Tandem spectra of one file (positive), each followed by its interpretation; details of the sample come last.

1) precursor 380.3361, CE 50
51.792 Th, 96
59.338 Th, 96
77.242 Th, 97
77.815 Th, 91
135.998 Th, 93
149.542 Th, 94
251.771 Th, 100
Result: Best ion formula, uncertain: C20H46NO5+. A better scan would help confirm this. Much of the strong signal is not assigned to this ion. tR 3.3 min.

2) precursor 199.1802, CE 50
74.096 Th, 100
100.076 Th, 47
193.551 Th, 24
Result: Ion C11H23N2O+, likely [M+H]+ of C11H22N2O; structure open. Class: Organic carbonic acids and derivatives. (p = 0.89). tR 3.3 min.
Peak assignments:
- m/z 100.076 C5H10NO+
- m/z 74.096 C4H12N+
Ranked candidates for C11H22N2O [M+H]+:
- 3-cyclohexyl-1,1-diethylurea, CCN(CC)C(=O)NC1CCCCC1: 0.21
- not listed: 0.79

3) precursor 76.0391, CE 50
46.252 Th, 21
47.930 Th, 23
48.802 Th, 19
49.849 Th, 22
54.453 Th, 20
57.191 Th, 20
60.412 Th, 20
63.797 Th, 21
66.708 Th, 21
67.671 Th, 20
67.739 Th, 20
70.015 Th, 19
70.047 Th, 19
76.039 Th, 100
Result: Best ion formula, uncertain: C2H6NO2+. Much of the strong signal is not assigned to this ion. tR 3.3 min.

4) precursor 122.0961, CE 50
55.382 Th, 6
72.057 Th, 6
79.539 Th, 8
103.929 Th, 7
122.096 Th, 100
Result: Composition C8H12N+; not identified further. A better scan would help confirm this. tR 3.3 min.

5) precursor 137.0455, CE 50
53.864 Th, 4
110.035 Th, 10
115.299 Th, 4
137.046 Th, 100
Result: Ion C5H5N4O+, likely [M+H]+ of C5H4N4O; structure open. A better scan would help confirm this. (p = 0.80). tR 3.3 min.
Peak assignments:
- m/z 137.046 C5H5N4O+ (precursor)
- m/z 110.035 C4H4N3O+
Ranked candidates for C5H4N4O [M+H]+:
- Allopurinol, Oc1ncnc2n[nH]cc12: 0.44
- 1H-[1,2,4]triazolo[1,5-a]pyrimidin-7-one, O=c1ccnc2nc[nH]n12: 0.04
- Hypoxanthine, Oc1ncnc2nc[nH]c12: 0.04
- not listed: 0.48

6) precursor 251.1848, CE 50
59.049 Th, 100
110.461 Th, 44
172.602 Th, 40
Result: [M+H]+ of C12H26O5; best candidate, uncertain: Tetrapropylene glycol, CC(O)COC(C)COC(C)COC(C)CO. A better scan would help confirm this. (p = 0.66). tR 3.3 min.
Peak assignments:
- m/z 59.049 C3H7O+
Ranked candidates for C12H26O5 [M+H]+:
- Tetrapropylene glycol, CC(O)COC(C)COC(C)COC(C)CO: 0.66
- CC(O)COC(C)COCC(C)OCC(C)O: 0.06
- not listed: 0.28

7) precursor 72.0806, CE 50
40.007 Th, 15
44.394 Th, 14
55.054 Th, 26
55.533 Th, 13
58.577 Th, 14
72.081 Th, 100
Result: Composition C4H10N+; not identified further. A better scan would help confirm this. tR 3.3 min.

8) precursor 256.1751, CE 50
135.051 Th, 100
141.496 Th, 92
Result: Composition C10H26NO6+; not identified further. Another ion of the same compound would help confirm this. Much of the strong signal is not assigned to this ion. tR 3.3 min.

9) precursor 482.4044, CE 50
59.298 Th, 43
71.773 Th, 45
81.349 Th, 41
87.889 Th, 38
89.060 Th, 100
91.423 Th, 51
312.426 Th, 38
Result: Composition C25H56NO7+; not identified further. A better scan would help confirm this. Much of the strong signal is not assigned to this ion. tR 3.3 min.

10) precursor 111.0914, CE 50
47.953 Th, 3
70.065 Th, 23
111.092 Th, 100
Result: Composition C6H11N2+; not identified further. A better scan would help confirm this. (p = 0.98). tR 3.3 min.
Peak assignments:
- m/z 111.092 C6H11N2+ (precursor)
- m/z 70.065 C4H8N+

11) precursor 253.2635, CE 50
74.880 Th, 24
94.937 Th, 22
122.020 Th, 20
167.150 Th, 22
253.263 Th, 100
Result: Best ion formula, uncertain: C16H33N2+. A better scan would help confirm this. tR 3.3 min.

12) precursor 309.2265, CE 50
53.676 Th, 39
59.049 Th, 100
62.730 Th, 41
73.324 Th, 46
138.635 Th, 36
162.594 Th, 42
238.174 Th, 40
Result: Composition C15H33O6+; not identified further. A better scan would help confirm this. Much of the strong signal is not assigned to this ion. tR 3.3 min.

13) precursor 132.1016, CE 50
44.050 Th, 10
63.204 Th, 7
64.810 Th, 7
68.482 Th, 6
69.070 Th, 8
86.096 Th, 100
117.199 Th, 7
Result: [M+H]+ of C6H13NO2; probably Leucine, CC(C)CC(N)C(=O)O or a near isomer. Class: Carboxylic acids and derivatives. (p = 0.82). tR 3.3 min.
Peak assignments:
- m/z 86.096 C5H12N+
- m/z 69.070 C5H9+
- m/z 44.050 C2H6N+
Ranked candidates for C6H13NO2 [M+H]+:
- Leucine, CC(C)CC(N)C(=O)O: 0.82
- not listed: 0.18

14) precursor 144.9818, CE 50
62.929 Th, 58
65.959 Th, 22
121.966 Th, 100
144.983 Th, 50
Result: Reads as inorganic or metal-containing ion. A better scan would help confirm this. (p = 0.78). tR 3.3 min.

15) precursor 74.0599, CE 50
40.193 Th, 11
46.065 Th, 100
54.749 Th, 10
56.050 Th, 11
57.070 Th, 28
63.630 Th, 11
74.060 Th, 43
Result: Ion C3H8NO+, likely [M+H]+ of C3H7NO; structure open. (p = 0.98) The spectrum may be mixed. tR 3.3 min.
Peak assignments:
- m/z 74.060 C3H8NO+ (precursor)
- m/z 56.050 C3H6N+
- m/z 46.065 C2H8N+
Ranked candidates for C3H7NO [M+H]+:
- Dimethylformamide, CN(C)C=O: 0.49
- N-Methylacetamide, CNC(C)=O: 0.11
- not listed: 0.40

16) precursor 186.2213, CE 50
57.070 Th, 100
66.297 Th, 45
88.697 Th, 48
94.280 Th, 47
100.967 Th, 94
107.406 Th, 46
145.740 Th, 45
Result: Composition C12H28N+; not identified further. Much of the strong signal is not assigned to this ion. The spectrum may be mixed. tR 3.3 min.

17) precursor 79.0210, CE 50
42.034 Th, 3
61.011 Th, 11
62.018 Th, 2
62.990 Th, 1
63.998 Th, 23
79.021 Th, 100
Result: Likely Dimethyl sulfoxide, C[S+](C)[O-] (C2H6OS, [M+H]+). (p = 0.78). tR 3.3 min.
Peak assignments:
- m/z 79.021 C2H7OS+ (precursor)
- m/z 62.990 CH3OS+
- m/z 61.011 C2H5S+
Ranked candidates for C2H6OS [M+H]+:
- Dimethyl sulfoxide, C[S+](C)[O-]: 0.78
- not listed: 0.22

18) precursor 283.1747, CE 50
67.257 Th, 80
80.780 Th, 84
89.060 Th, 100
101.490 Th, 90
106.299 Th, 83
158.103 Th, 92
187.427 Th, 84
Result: Composition C12H27O7+; not identified further. A better scan would help confirm this. Much of the strong signal is not assigned to this ion. tR 3.3 min.

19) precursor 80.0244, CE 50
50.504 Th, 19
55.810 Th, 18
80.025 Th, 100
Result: Best ion formula, uncertain: C2H7OS+. The selected precursor is its M+1 isotope peak. The spectrum may be mixed. tR 3.3 min.

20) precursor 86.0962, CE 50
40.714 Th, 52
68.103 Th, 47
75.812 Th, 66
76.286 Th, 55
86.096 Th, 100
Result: Composition C5H12N+; not identified further. A better scan would help confirm this. Much of the strong signal is not assigned to this ion. tR 3.3 min.

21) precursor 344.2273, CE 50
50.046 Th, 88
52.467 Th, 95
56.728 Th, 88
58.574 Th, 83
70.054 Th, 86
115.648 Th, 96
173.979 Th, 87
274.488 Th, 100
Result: Best ion formula, uncertain: C14H34NO8+. A better scan would help confirm this. Much of the strong signal is not assigned to this ion. tR 3.3 min.

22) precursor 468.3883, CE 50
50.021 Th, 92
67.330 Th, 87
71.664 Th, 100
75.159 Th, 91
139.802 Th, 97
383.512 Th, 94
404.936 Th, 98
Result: Best ion formula, uncertain: C24H54NO7+. A better scan would help confirm this. Much of the strong signal is not assigned to this ion. tR 3.3 min.

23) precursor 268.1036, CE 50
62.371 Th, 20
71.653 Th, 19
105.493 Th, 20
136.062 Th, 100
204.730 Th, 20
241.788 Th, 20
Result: Composition C10H14N5O4+; not identified further. A better scan would help confirm this. (p = 0.91). tR 3.3 min.
Peak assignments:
- m/z 136.062 C5H6N5+
Ranked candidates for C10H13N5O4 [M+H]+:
- 2-(hydroxymethyl)-5-(2-imino-1H-purin-9-yl)oxolane-3,4-diol, N=c1nc2c(c[nH]1)ncn2C1OC(CO)C(O)C1O: 0.12
- Adenosine, Nc1ncnc2c1ncn2C1OC(CO)C(O)C1O: 0.05
- 2-(6-aminopurin-9-yl)oxane-3,4,5-triol, Nc1ncnc2c1ncn2C1OCC(O)C(O)C1O: 0.03
- not listed: 0.80

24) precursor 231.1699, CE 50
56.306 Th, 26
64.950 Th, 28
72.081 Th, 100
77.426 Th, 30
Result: Composition C11H23N2O3+; not identified further. A better scan would help confirm this. (p = 0.91). tR 3.3 min.
Peak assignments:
- m/z 72.081 C4H10N+

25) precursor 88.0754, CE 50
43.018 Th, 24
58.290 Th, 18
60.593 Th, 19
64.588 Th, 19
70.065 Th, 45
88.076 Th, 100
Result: Ion C4H10NO+, likely [M+H]+ of C4H9NO; structure open. (p = 0.88). tR 3.3 min.
Peak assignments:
- m/z 88.076 C4H10NO+ (precursor)
- m/z 70.065 C4H8N+
- m/z 43.018 C2H3O+
Ranked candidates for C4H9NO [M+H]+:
- Dimethylacetamide, CC(=O)N(C)C: 0.24
- 3-aminobutan-2-one, CC(=O)C(C)N: 0.07
- pyrrolidin-3-ol, OC1CCNC1: 0.04
- 2-(1-Aziridinyl)ethanol, OCCN1CC1: 0.03
- not listed: 0.62

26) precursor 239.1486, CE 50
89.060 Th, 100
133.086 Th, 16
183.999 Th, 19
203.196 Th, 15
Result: [M+H]+ of C10H22O6; best candidate, uncertain: pentaethylene glycol, OCCOCCOCCOCCOCCO. (p = 0.59). tR 3.3 min.
Peak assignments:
- m/z 133.086 C6H13O3+
- m/z 89.060 C4H9O2+
Ranked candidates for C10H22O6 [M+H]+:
- pentaethylene glycol, OCCOCCOCCOCCOCCO: 0.59
- not listed: 0.41

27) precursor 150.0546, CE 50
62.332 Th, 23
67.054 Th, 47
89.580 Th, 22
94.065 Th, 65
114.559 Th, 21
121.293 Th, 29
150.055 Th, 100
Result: Ion C8H8NO2+, likely [M+H]+ of C8H7NO2; structure open. (p = 0.80). tR 3.3 min.
Peak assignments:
- m/z 150.055 C8H8NO2+ (precursor)
- m/z 94.065 C6H8N+
- m/z 67.054 C5H7+
Ranked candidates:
- 3-methyl-7H-furo[3,4-b]pyridin-5-one, Cc1cnc2c(c1)C(=O)OC2 as [M+H]+: 0.08
- Pyridoxal, Cc1ncc(CO)c(C=O)c1O as [M+H-H2O]+: 0.07
- 3-methyl-3H-furo[3,2-b]pyridin-2-one, CC1C(=O)Oc2cccnc21 as [M+H]+: 0.05
- 7-methyl-3H-furo[2,3-c]pyridin-2-one, Cc1nccc2c1OC(=O)C2 as [M+H]+: 0.05
- not listed: 0.75

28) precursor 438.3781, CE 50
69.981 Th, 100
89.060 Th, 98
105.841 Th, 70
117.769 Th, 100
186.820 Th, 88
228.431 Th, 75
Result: Best ion formula, uncertain: C23H52NO6+. A better scan would help confirm this. Much of the strong signal is not assigned to this ion. tR 3.3 min.

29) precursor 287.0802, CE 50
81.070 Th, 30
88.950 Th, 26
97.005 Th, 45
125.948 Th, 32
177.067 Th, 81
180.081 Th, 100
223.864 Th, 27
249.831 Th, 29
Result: Best ion formula, uncertain: C9H21O6P2+. A better scan would help confirm this. Much of the strong signal is not assigned to this ion. tR 3.3 min.

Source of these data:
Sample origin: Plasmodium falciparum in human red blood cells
Mass spectrometer: Thermo Orbitrap Exploris 240
This injection: material: red blood cells; time: 8 h; dose: 41 µM; strain: PfD7-GFP; health: infected; chromatography: HILIC; Atlantis Premier BEH Z-HILIC (100 x 2.1mm, 1.7um)
Data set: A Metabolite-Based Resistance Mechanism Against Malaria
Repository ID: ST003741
